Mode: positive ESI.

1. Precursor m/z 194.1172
Vs, 60-100%: 194.1172 [C11H16NO2+ precursor]
S, 25-60%: 135.0439 [C8H7O2+ (loss of C3H9N)]	135.0802 [C9H11O+ (loss of C2H5NO)]
M, 5-25%: 58.0653 [C3H8N+ (loss of C8H8O2)]
W, 0-5%: 105.0692	120.0806 [C8H10N+ (loss of C3H6O2)]	174.0907	177.1126
Result: [M]+ of C11H16NO2; best candidate, uncertain: (4-carboxyphenyl)methyl-trimethylazanium, C[N+](C)(C)Cc1ccc(C(=O)O)cc1. Eluted at 5.9 min.
Chance of each structure for C11H16NO2 [M]+: (4-carboxyphenyl)methyl-trimethylazanium, C[N+](C)(C)Cc1ccc(C(=O)O)cc1: 0.52; (3-carboxyphenyl)methyl-trimethylazanium, C[N+](C)(C)Cc1cccc(C(=O)O)c1: 0.06; none of these: 0.42

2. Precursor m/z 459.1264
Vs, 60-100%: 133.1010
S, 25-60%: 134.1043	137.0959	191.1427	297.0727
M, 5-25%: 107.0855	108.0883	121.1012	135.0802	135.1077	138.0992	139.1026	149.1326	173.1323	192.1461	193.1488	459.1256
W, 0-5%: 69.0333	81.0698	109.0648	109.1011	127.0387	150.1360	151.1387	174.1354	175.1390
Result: Fragments with one fitting formula: 173.1323 C13H17+, 149.1326 C11H17+, 137.0959 C9H13O+, 135.0802 C9H11O+, 133.1010 C10H13+, 121.1012 C9H13+, 107.0855 C8H11+. Formula candidates: C23H28BrN2O3+ (72% of fragment height). Eluted at 5.8 min.

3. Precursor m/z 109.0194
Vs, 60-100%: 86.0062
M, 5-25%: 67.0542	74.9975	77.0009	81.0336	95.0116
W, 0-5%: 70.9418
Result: Not annotated. Eluted at 5.9 min.

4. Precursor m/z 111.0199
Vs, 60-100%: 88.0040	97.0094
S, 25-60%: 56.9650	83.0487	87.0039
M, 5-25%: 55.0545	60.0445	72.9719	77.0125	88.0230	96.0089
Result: Unknown. Eluted at 7.5 min.

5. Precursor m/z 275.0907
Vs, 60-100%: 177.0543 [C10H9O3+ (loss of C5H6O2)]	215.0698 [C13H11O3+ (loss of C2H4O2)]	275.0907 [C15H15O5+ precursor]
S, 25-60%: 247.0959 [C14H15O4+ (loss of CO)]
M, 5-25%: 123.0438 [C7H7O2+ (loss of C8H8O3)]	125.0231 [C6H5O3+ (loss of C9H10O2)]	145.0281 [C9H5O2+ (loss of C6H10O3)]	183.0438 [C12H7O2+ (loss of C3H8O3)]	187.0750 [C12H11O2+ (loss of C3H4O3)]	197.0592 [C13H9O2+ (loss of C2H6O3)]	200.0463	201.0541 [C12H9O3+ (loss of C3H6O2)]	211.0385 [C13H7O3+ (loss of C2H8O2)]	225.0542 [C14H9O3+ (loss of CH6O2)]	229.0853 [C14H13O3+ (loss of CH2O2)]	232.0723	243.0646 [C14H11O4+ (loss of CH4O)]	260.0674
W, 0-5%: 95.0490 [C6H7O+ (loss of C9H8O4)]	151.0389 [C8H7O3+ (loss of C7H8O2)]	155.0486	167.0490	175.0754	184.0515	199.0751 [C13H11O2+ (loss of C2H4O3)]	216.0777	219.1012	257.0802 [C15H13O4+ (loss of H2O)]
Result: Tentatively 11-Hydroxyyangonin, COc1cc(C=Cc2ccc(OC)c(O)c2)oc(=O)c1 or a related isomer (C15H14O5, [M+H]+). Eluted at 5.7 min.
Chance of each structure for C15H14O5 [M+H]+: 11-Hydroxyyangonin, COc1cc(C=Cc2ccc(OC)c(O)c2)oc(=O)c1: 0.06; 11-Methoxynoryangonin, COc1cc(C=Cc2ccc(O)c(OC)c2)oc(=O)c1: 0.06; none of these: 0.88

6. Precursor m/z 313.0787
Vs, 60-100%: 181.0733 [C10H10N2Na+ (loss of C4H4O5)]	269.0891 [C13H14N2NaO3+ (loss of CO2)]
S, 25-60%: 157.1333	227.0788 [C11H12N2NaO2+ (loss of C3H2O3)]
M, 5-25%: 91.0540 [C7H7+]	126.9998 [C3H4NaO4+ (loss of C11H10N2O)]	143.1545	149.0239 [C8H5O3+ (loss of C6H9N2NaO2)]	180.8356	182.0566 [C10H9NNaO+ (loss of C4H5NO4)]	196.2484	210.0532 [C11H9NNaO2+ (loss of C3H5NO3)]	275.1794	313.0792 [C14H14N2NaO5+ precursor]
Result: [M+Na]+ of C14H14N2O5; best candidate, uncertain: Malonyltryptophan, O=C(O)CC(=O)NC(Cc1c[nH]c2ccccc12)C(=O)O. Eluted at 5.2 min.
Chance of each structure for C14H14N2O5 [M+Na]+: Malonyltryptophan, O=C(O)CC(=O)NC(Cc1c[nH]c2ccccc12)C(=O)O: 0.66; none of these: 0.34

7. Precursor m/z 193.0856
Vs, 60-100%: 175.0751 [C11H11O2+ (loss of H2O)]	193.0856 [C11H13O3+ precursor]
S, 25-60%: 115.0541 [C9H7+ (loss of C2H6O3)]	143.0489 [C10H7O+ (loss of CH6O2)]
M, 5-25%: 133.0646 [C9H9O+ (loss of C2H4O2)]	151.0750 [C9H11O2+ (loss of C2H2O)]	161.0594 [C10H9O2+ (loss of CH4O)]
W, 0-5%: 105.0697	147.0802 [C10H11O+ (loss of CH2O2)]	160.0518
Result: Likely Dehydrozingerone, COc1cc(C=CC(C)=O)ccc1O (C11H12O3, [M+H]+). Eluted at 6.2 min.
Chance of each structure for C11H12O3 [M+H]+: Dehydrozingerone, COc1cc(C=CC(C)=O)ccc1O: 0.79; 4-(3-hydroxy-4-methoxyphenyl)but-3-en-2-one, COc1ccc(C=CC(C)=O)cc1O: 0.03; none of these: 0.18

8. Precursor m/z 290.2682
Vs, 60-100%: 290.2683 [C16H36NO3+ precursor]
S, 25-60%: 242.2473 [C15H32NO+ (loss of CH4O2)]
M, 5-25%: 58.0653 [C3H8N+]	74.0599 [C3H8NO+]	122.0810 [C4H12NO3+ (loss of C12H24)]	192.0735
W, 0-5%: 56.0498 [C3H6N+]	57.0700 [C4H9+]	71.0853	86.0597	88.0756 [C4H10NO+]	118.0863 [C5H12NO2+ (loss of C11H24O)]	191.0699	230.0890	231.0971	240.0736	244.1045	247.0917	262.1146	272.2587 [C16H34NO2+ (loss of H2O)]
Result: Likely formula C16H35NO3 ([M+H]+, ion C16H36NO3+). Eluted at 8.5 min.
Chance of each structure for C16H35NO3 [M+H]+: N,N-bis(2-hydroxyethyl)dodecan-1-amine oxide, CCCCCCCCCCCC[N+]([O-])(CCO)CCO: 0.49; none of these: 0.51

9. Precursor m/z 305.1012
Vs, 60-100%: 125.0231 [C6H5O3+ (loss of C10H12O3)]
S, 25-60%: 207.0648 [C11H11O4+ (loss of C5H6O2)]	287.2102
M, 5-25%: 97.0284 [C5H5O2+]	97.1006	125.0961 [C8H13O+ (loss of C8H4O5)]	143.1069	164.0698	179.0697 [C10H11O3+ (loss of C6H6O3)]
W, 0-5%: 69.0333 [C4H5O+]	287.0986
Result: Tentative composition C16H17O6+. Eluted at 5.3 min.

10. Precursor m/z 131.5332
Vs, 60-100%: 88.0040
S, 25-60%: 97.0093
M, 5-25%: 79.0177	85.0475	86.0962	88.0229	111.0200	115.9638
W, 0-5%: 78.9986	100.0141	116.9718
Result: Not annotated. Eluted at 8.1 min.

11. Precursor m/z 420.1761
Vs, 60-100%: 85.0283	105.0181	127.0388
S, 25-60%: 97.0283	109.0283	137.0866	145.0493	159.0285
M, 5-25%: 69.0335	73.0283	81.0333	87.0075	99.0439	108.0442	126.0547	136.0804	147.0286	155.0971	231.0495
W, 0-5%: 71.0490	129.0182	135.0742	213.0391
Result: Fragments with one fitting formula: 159.0285 C6H7O5+, 147.0286 C5H7O5+, 145.0493 C6H9O4+, 127.0388 C6H7O3+, 126.0547 C6H8NO2+, 109.0283 C6H5O2+, 108.0442 C6H6NO+, 105.0181 C3H5O4+, 99.0439 C5H7O2+, 97.0283 C5H5O2+, 87.0075 C3H3O3+, 85.0283 C4H5O2+, 81.0333 C5H5O+, 73.0283 C3H5O2+, 69.0335 C4H5O+. Formula candidates: C20H26N3O7+ (87% of fragment height). Eluted at 5.8 min.

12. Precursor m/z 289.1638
Vs, 60-100%: 109.1010 [C8H13+ (loss of C6H12O6)]
M, 5-25%: 67.0542 [C5H7+]	97.0283 [C5H5O2+ (loss of C9H20O4)]	107.0854 [C8H11+ (loss of C6H14O6)]	127.1115 [C8H15O+ (loss of C6H10O5)]	133.1009 [C10H13+ (loss of C4H12O6)]	137.0957 [C9H13O+ (loss of C5H12O5)]	158.9961	173.0121	191.1427 [C13H19O+ (loss of CH6O5)]	201.0065	219.0177
W, 0-5%: 57.0700	83.0854	98.9753	121.1012	127.0387	149.1322 [C11H17+ (loss of C3H8O6)]	177.0071	191.0220	192.1463	202.9866	209.0827	209.1534
Result: Likely formula C14H24O6 ([M+H]+, ion C14H25O6+). Eluted at 5.7 min.

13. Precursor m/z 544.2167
Vs, 60-100%: 133.0282 [C8H5O2+]	195.0649 [C10H11O4+]	213.0754 [C10H13O5+]
S, 25-60%: 153.0543 [C8H9O3+]	155.0701 [C8H11O3+]	164.0704 [C9H10NO2+]	165.0543 [C9H9O3+]	167.0701 [C9H11O3+]	177.0543 [C10H9O3+]	183.0650 [C9H11O4+]
M, 5-25%: 121.0646 [C8H9O+]	123.0441 [C7H7O2+]	125.0596 [C7H9O2+]	136.0755 [C8H10NO+]	137.0593 [C8H9O2+]	139.0747 [C8H11O2+]	149.0598 [C9H9O2+]	151.0385 [C8H7O3+]	181.0855 [C10H13O3+]	185.0806 [C9H13O4+]	314.1382 [C18H20NO4+]	345.1320 [C19H21O6+ (loss of C9H13NO4)]
W, 0-5%: 86.0961	140.0466	141.0545 [C7H9O3+]	346.1034
Result: Tentative composition C28H34NO10+. Eluted at 5.4 min.

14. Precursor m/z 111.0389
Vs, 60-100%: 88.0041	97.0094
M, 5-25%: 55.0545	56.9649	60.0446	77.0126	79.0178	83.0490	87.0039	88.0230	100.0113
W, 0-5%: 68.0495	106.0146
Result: Fragments with one fitting formula: 60.0446 C2H6NO+. Eluted at 8.4 min.

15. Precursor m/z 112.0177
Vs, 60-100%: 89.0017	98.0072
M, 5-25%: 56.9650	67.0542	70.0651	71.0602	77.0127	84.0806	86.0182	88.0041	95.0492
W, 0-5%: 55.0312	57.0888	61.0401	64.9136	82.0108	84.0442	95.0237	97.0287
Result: No confident match or formula. Eluted at 7.1 min.

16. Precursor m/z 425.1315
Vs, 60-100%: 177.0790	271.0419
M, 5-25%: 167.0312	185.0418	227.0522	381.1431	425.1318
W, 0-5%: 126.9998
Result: Formula candidates: C20H20F3N2O5+ (94% of fragment height). Eluted at 5.8 min.

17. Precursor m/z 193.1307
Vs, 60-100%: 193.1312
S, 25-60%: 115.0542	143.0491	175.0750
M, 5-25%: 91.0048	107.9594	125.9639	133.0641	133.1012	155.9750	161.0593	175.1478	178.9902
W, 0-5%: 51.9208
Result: The ion is C9H18N2NaO+. This ion alone may not settle the call. Eluted at 6.1 min.

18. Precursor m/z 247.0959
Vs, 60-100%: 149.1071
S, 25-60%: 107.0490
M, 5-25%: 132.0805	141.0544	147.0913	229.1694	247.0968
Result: Fragments with one fitting formula: 141.0544 C7H9O3+, 107.0490 C7H7O+. Eluted at 5.2 min.

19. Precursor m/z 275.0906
Vs, 60-100%: 177.0543 [C10H9O3+ (loss of C5H6O2)]	215.0698 [C13H11O3+ (loss of C2H4O2)]	275.0908 [C15H15O5+ precursor]
S, 25-60%: 247.0959 [C14H15O4+ (loss of CO)]
M, 5-25%: 123.0439 [C7H7O2+ (loss of C8H8O3)]	145.0281 [C9H5O2+ (loss of C6H10O3)]	151.0385 [C8H7O3+ (loss of C7H8O2)]	160.0834	183.0437 [C12H7O2+ (loss of C3H8O3)]	187.0749 [C12H11O2+ (loss of C3H4O3)]	201.0538 [C12H9O3+ (loss of C3H6O2)]	211.0385 [C13H7O3+ (loss of C2H8O2)]	225.0543 [C14H9O3+ (loss of CH6O2)]	229.0857 [C14H13O3+ (loss of CH2O2)]	232.0726	243.0645 [C14H11O4+ (loss of CH4O)]
W, 0-5%: 95.0491	125.0229 [C6H5O3+ (loss of C9H10O2)]	149.1065	155.0485 [C11H7O+ (loss of C4H8O4)]	184.0510	197.0593 [C13H9O2+ (loss of C2H6O3)]	199.0747 [C13H11O2+ (loss of C2H4O3)]	200.0466	216.0781	219.1015	257.0800 [C15H13O4+ (loss of H2O)]	260.0673
Result: Tentatively 11-Hydroxyyangonin, COc1cc(C=Cc2ccc(OC)c(O)c2)oc(=O)c1 or a related isomer (C15H14O5, [M+H]+). Likely class: Kavalactones. Eluted at 7.6 min.
Chance of each structure for C15H14O5 [M+H]+: 11-Hydroxyyangonin, COc1cc(C=Cc2ccc(OC)c(O)c2)oc(=O)c1: 0.06; 11-Methoxynoryangonin, COc1cc(C=Cc2ccc(O)c(OC)c2)oc(=O)c1: 0.06; none of these: 0.88

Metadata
Organism or sample type: Nicotiana benthamiana
Mass spectrometer: Q Exactive
Preparation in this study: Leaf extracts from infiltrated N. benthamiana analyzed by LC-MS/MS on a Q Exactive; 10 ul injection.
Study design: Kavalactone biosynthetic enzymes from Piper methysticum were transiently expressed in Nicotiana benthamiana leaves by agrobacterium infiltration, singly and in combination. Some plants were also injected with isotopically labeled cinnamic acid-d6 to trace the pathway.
Sample metadata: treatment: cinnamic acid-d6 injection; genotype: expressing PmSPS1, PmSPS2 and PmOMT4; material: leaf
Dataset: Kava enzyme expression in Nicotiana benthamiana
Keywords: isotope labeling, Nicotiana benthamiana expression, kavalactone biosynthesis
